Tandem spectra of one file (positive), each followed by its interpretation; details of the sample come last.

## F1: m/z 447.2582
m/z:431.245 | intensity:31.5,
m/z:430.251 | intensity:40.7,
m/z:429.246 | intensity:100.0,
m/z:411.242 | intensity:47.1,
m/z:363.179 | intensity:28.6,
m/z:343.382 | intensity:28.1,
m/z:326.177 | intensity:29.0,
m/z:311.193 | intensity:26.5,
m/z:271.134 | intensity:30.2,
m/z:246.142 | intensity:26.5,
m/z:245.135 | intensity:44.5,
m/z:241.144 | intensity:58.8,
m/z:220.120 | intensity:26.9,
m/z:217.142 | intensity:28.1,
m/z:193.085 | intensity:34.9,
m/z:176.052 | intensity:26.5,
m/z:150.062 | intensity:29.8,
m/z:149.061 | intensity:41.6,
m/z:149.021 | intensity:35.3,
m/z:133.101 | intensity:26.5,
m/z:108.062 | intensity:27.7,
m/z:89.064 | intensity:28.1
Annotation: Ion formula probably C22H39O9+. This scan alone may not settle the call. Much of the strong signal is not assigned to this ion. Retention 283 s.

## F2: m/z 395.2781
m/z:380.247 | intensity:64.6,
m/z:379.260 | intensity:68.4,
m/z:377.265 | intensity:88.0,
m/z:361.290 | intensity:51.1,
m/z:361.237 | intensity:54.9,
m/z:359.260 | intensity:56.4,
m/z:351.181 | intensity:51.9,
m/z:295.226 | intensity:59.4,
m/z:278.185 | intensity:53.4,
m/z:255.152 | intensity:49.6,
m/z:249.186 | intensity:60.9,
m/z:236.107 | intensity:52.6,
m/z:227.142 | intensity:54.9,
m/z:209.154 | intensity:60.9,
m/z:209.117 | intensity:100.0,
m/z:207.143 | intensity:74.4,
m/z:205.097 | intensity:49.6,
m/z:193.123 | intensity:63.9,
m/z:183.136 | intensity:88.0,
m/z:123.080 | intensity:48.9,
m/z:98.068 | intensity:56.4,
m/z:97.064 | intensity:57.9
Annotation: Ion formula probably C23H39O5+. This scan alone may not settle the call. Much of the strong signal is not assigned to this ion. Retention 283 s.

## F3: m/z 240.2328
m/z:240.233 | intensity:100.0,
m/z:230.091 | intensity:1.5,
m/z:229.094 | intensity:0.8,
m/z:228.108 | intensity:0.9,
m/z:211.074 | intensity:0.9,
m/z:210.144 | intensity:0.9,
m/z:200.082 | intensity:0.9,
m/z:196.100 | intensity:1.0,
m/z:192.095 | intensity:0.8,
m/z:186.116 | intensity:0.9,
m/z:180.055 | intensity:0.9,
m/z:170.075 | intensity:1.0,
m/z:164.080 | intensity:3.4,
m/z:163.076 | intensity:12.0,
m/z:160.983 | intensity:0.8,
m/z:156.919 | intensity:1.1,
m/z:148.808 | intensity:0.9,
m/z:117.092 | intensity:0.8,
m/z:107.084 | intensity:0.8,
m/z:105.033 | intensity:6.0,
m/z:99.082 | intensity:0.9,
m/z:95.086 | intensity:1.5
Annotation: Small ions: 99.082 C6H11O+. Retention 285 s.

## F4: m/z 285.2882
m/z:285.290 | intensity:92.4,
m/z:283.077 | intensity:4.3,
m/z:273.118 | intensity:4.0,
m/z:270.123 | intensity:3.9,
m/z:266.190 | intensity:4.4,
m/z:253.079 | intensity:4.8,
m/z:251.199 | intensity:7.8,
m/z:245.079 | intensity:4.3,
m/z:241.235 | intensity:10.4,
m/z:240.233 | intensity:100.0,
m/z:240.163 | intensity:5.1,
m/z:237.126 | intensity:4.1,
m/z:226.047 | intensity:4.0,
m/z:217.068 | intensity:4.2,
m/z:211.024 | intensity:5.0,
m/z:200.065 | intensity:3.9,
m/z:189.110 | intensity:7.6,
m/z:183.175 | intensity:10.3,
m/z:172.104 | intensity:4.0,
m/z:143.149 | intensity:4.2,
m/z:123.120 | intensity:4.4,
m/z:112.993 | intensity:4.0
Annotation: Likely formula C17H36N2O ([M+H]+, ion C17H37N2O+). This scan alone may not settle the call. Retention 286 s.
Possible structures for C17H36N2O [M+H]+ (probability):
N-[3-(Dimethylamino)propyl]dodecanamide, CCCCCCCCCCCC(=O)NCCCN(C)C, p=8%
N-[3-(ethylamino)propyl]dodecanamide, CCCCCCCCCCCC(=O)NCCCNCC, p=5%
N-[2-(dimethylamino)ethyl]tridecanamide, CCCCCCCCCCCCC(=O)NCCN(C)C, p=5%
none of these, p=82%
Fragment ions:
285.290: C17H37N2O+ precursor
240.233: C15H30NO+ loss of C2H7N
183.175: C12H23O+

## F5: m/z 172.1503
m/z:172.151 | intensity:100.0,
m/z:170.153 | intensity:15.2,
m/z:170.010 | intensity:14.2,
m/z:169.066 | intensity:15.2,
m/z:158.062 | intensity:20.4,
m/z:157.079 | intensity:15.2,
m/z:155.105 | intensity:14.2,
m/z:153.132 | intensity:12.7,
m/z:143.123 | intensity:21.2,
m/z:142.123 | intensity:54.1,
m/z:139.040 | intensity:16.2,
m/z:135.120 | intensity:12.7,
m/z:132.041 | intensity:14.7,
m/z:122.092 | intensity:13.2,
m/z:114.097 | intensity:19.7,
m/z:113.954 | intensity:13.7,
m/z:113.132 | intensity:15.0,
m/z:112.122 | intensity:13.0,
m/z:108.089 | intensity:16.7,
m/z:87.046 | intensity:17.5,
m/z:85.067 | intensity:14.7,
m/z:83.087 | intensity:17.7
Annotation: No confident match or formula. Retention 287 s.

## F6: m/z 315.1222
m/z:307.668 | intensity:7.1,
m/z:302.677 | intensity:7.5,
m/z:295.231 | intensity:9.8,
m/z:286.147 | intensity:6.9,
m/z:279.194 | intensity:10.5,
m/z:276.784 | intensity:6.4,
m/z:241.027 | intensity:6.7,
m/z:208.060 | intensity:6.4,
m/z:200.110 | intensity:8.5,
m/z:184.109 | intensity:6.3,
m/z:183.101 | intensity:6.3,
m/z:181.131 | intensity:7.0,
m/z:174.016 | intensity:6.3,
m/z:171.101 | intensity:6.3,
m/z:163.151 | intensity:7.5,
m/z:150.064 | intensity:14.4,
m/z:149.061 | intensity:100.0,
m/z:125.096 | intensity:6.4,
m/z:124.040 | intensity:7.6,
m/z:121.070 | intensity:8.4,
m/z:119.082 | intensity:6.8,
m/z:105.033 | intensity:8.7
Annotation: Likely formula C18H18O5 ([M+H]+, ion C18H19O5+). This scan alone may not settle the call. Retention 288 s.
Possible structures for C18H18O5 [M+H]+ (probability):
Diethylene glycol dibenzoate, O=C(OCCOCCOC(=O)c1ccccc1)c1ccccc1, p=15%
none of these, p=85%
Fragment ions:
183.101: C10H15O3+
149.061: C9H9O2+
125.096: C8H13O+
105.033: C7H5O+

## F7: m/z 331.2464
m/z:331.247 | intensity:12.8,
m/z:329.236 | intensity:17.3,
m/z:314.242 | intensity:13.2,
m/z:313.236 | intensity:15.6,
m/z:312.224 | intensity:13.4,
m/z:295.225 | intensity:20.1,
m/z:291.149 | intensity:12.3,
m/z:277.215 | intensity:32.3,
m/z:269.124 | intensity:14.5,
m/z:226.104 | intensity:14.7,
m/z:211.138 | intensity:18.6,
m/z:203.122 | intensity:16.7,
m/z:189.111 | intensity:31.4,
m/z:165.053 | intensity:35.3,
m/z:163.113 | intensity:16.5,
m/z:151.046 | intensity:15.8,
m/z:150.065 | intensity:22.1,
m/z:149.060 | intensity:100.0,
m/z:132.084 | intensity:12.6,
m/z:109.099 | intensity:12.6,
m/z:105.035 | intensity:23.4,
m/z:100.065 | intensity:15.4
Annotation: Ion formula probably C18H35O5+. This scan alone may not settle the call. Much of the strong signal is not assigned to this ion. Retention 288 s.

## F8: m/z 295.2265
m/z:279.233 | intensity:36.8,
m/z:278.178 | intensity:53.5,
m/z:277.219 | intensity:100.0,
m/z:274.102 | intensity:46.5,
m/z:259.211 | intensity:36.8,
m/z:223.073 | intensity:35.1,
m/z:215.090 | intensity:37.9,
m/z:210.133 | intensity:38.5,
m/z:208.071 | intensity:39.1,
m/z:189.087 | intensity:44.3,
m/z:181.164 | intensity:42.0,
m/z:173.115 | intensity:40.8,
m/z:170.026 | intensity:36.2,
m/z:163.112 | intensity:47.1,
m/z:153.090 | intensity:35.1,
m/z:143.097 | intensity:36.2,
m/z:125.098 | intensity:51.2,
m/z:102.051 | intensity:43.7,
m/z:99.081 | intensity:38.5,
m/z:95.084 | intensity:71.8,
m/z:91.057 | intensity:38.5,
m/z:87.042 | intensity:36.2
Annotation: Ion formula probably C18H31O3+. Much of the strong signal is not assigned to this ion. Retention 289 s.

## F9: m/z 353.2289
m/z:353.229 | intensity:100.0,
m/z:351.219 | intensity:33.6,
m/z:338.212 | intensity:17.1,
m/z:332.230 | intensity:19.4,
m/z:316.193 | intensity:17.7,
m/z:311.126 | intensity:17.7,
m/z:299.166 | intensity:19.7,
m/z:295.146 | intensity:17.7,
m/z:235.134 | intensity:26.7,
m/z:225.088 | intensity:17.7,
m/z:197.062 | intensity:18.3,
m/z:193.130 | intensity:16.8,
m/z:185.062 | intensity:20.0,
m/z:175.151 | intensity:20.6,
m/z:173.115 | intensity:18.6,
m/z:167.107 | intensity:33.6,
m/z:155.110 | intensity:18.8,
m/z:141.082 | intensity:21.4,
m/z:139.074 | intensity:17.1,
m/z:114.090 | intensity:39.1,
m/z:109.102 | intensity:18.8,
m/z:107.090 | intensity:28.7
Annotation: Ion formula probably C18H34NaO5+. Another ion of the same compound would help confirm this. Much of the strong signal is not assigned to this ion. Retention 290 s.

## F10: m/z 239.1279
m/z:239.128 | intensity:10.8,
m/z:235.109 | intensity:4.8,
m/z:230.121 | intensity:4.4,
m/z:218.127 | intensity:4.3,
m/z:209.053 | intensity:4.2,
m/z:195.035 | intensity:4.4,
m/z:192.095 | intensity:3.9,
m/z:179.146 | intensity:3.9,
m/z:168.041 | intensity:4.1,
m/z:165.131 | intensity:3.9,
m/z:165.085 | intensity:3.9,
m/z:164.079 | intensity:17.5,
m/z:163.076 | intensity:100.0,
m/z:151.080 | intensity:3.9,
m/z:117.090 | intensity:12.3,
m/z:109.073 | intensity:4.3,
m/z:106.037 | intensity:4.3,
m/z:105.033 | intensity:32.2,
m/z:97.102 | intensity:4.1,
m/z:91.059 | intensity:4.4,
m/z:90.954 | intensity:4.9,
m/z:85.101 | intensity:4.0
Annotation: Likely formula C13H18O4 ([M+H]+, ion C13H19O4+). This scan alone may not settle the call. Retention 293 s.
Possible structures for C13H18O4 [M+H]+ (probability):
1-(2-hydroxypropoxy)propan-2-yl benzoate, CC(O)COCC(C)OC(=O)c1ccccc1, p=31%
1-(1-hydroxypropan-2-yloxy)propan-2-yl benzoate, CC(CO)OCC(C)OC(=O)c1ccccc1, p=10%
none of these, p=59%
Fragment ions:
239.128: C13H19O4+ precursor
163.076: C10H11O2+ loss of C3H8O2
117.090: C6H13O2+
105.033: C7H5O+
97.102: C7H13+
85.101: C6H13+

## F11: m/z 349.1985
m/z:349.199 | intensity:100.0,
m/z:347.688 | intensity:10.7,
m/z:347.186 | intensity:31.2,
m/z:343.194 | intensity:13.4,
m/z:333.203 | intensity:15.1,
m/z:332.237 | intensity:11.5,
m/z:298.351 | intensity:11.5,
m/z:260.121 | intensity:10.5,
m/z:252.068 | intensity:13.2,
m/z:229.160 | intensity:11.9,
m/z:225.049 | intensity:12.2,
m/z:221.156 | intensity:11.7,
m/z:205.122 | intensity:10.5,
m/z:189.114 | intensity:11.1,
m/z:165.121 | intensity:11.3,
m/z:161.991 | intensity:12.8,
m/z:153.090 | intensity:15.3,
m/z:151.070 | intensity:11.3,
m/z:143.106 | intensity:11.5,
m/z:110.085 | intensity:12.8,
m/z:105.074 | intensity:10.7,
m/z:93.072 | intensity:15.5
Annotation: Ion formula probably C18H30NaO5+. Another ion of the same compound would help confirm this. Retention 294 s.

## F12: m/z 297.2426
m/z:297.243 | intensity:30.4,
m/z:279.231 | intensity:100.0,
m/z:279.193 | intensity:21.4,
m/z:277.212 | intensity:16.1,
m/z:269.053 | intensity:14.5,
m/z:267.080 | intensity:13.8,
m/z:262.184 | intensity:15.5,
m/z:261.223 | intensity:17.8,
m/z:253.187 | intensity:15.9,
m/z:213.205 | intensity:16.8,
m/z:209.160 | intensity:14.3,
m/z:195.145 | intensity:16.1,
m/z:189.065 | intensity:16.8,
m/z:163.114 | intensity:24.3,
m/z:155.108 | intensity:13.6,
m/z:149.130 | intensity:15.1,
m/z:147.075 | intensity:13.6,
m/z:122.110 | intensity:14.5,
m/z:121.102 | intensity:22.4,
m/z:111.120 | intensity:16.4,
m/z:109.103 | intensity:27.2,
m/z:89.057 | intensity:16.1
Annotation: Ion formula probably C18H33O3+. Much of the strong signal is not assigned to this ion. Retention 297 s.

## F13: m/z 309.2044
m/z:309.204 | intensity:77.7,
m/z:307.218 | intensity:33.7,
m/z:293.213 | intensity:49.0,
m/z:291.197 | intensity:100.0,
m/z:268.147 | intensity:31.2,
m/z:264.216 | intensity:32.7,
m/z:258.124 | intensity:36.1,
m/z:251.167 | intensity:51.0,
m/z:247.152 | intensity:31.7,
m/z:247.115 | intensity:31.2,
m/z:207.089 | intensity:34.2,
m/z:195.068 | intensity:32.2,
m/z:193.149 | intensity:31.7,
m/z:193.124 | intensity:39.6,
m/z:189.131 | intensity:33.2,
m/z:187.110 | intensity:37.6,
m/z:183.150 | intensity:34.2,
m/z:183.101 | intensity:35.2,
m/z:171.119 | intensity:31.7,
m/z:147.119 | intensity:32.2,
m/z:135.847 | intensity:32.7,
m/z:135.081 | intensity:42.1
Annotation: Ion formula probably C18H29O4+. This scan alone may not settle the call. Much of the strong signal is not assigned to this ion. Retention 297 s.

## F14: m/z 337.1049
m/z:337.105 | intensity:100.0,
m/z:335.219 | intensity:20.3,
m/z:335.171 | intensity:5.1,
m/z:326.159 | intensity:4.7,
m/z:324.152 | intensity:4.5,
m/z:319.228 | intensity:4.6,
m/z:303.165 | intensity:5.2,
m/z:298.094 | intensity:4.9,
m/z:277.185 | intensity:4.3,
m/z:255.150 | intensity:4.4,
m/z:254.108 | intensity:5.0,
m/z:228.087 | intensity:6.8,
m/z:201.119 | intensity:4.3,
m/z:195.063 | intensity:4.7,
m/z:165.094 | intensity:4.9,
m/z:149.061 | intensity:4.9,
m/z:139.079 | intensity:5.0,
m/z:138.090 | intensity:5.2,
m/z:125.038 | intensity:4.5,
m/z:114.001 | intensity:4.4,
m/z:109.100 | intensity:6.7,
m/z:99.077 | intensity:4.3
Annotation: Ion formula probably C18H18NaO5+. Another ion of the same compound would help confirm this. Retention 298 s.

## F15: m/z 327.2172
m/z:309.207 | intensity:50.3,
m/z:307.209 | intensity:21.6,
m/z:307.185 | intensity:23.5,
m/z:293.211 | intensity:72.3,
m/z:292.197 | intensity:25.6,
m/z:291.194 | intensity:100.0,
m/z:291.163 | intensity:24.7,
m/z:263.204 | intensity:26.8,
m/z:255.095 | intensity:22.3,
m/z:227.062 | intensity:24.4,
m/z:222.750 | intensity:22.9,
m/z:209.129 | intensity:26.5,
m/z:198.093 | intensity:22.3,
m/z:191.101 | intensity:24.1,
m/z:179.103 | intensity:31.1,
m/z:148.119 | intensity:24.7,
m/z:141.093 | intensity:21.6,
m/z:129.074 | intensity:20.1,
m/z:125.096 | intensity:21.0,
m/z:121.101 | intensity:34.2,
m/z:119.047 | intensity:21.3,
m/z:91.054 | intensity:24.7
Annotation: Ion formula probably C18H31O5+. Much of the strong signal is not assigned to this ion. Retention 298 s.

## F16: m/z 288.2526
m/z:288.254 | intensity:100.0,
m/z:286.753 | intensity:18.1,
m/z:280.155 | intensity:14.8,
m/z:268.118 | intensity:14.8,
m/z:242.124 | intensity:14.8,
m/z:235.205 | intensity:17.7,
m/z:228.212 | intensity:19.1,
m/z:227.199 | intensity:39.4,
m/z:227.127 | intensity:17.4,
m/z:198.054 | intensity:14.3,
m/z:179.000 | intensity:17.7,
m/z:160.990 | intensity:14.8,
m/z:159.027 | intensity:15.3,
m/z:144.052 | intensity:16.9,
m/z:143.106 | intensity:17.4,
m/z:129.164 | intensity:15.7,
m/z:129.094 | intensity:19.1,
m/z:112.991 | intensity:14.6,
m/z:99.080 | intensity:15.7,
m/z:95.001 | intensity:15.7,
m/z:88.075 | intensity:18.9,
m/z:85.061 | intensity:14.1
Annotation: Ion formula probably C16H34NO3+. This scan alone may not settle the call. Much of the strong signal is not assigned to this ion. Retention 304 s.

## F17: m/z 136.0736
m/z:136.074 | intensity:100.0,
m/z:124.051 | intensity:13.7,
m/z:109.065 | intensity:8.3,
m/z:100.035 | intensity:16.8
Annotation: Ion formula probably C6H11NNaO+. This scan alone may not settle the call. Retention 304 s.

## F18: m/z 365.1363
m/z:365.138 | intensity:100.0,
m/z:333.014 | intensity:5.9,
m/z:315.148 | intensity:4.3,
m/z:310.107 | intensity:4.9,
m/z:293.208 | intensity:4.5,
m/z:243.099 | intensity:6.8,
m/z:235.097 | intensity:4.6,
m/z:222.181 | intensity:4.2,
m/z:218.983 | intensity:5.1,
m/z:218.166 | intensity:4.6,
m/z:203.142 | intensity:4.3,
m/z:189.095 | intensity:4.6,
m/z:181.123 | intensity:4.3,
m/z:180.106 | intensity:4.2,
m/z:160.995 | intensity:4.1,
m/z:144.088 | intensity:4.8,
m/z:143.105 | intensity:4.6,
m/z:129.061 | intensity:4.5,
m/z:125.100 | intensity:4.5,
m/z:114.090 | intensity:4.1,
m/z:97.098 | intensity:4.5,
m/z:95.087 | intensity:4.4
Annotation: Ion formula probably C20H22NaO5+. Another ion of the same compound would help confirm this. Retention 305 s.

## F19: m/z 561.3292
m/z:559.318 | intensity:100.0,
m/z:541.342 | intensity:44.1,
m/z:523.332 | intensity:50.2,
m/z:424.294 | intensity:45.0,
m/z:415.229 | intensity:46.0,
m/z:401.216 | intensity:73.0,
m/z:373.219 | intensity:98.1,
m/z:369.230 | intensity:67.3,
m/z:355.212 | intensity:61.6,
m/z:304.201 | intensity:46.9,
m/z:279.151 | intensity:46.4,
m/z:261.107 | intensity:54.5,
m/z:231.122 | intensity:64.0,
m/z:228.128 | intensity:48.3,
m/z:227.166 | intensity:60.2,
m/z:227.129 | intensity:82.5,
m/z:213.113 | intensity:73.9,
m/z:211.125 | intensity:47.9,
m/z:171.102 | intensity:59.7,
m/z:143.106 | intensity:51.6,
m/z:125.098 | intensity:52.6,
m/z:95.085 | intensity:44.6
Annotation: Ion formula C28H49O11+; adduct and structure open. This scan alone may not settle the call. Retention 305 s.
Fragment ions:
401.216: C20H33O8+
373.219: C19H33O7+
369.230: C20H33O6+
355.212: C19H31O6+
231.122: C11H19O5+
227.166: C13H23O3+
227.129: C12H19O4+
213.113: C11H17O4+
171.102: C9H15O3+
143.106: C8H15O2+
125.098: C8H13O+
95.085: C7H11+

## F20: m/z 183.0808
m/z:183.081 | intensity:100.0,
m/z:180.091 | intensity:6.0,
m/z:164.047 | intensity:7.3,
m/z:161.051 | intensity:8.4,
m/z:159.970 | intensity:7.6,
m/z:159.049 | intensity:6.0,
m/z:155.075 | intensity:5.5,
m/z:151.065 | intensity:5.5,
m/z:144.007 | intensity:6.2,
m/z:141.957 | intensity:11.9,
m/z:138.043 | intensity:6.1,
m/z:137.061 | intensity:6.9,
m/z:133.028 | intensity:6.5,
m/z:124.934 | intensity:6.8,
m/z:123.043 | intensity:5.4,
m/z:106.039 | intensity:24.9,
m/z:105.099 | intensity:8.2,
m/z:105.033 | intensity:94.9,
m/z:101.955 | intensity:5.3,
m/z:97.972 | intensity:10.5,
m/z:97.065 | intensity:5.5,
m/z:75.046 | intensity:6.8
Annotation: [M+H]+ of C13H10O; best candidate, uncertain: Benzophenone, O=C(c1ccccc1)c1ccccc1. Retention 306 s.
Possible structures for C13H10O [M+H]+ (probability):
Benzophenone, O=C(c1ccccc1)c1ccccc1, p=56%
Atractylodin, CC=CC#CC#CC=Cc1ccco1, p=4%
none of these, p=40%
Fragment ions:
183.081: C13H11O+ precursor
105.033: C7H5O+ loss of C6H6

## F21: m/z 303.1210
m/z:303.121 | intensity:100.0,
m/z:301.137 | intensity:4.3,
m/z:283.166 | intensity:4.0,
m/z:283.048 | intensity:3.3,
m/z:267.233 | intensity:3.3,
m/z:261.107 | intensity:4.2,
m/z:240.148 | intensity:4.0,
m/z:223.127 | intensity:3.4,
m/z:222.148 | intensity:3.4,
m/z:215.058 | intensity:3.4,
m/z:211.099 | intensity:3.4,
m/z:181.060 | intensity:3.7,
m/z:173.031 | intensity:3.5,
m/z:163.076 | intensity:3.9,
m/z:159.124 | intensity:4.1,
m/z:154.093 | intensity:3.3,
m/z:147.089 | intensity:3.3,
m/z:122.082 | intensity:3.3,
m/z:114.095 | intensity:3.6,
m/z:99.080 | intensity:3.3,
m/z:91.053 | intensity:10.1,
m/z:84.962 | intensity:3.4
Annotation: Ion formula probably C15H20NaO5+. Another ion of the same compound would help confirm this. Retention 307 s.

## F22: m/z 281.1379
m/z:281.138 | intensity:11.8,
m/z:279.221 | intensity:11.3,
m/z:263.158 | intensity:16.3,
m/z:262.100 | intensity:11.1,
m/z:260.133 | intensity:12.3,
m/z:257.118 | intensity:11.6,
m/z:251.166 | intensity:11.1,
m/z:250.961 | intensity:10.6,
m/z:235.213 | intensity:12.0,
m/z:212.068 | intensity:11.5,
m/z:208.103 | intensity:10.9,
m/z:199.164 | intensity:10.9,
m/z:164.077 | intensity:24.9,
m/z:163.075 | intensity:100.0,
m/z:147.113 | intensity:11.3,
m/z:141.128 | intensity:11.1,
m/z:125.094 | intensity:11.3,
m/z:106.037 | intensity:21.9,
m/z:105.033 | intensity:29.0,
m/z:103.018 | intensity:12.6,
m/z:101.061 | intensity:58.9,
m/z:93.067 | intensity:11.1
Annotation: Likely formula C15H20O5 ([M+H]+, ion C15H21O5+). Much of the strong signal is not assigned to this ion. Retention 309 s.

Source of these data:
Sample origin: Homo sapiens
Acquired on: maXis (Bruker Daltonics maXis series)
Preparation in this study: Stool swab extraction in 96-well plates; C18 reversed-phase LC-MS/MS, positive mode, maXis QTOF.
Material: human stool
Dataset: High/Low Biomass Swab/Extraction Study - C18-LC-MS/MS - Positive polarity
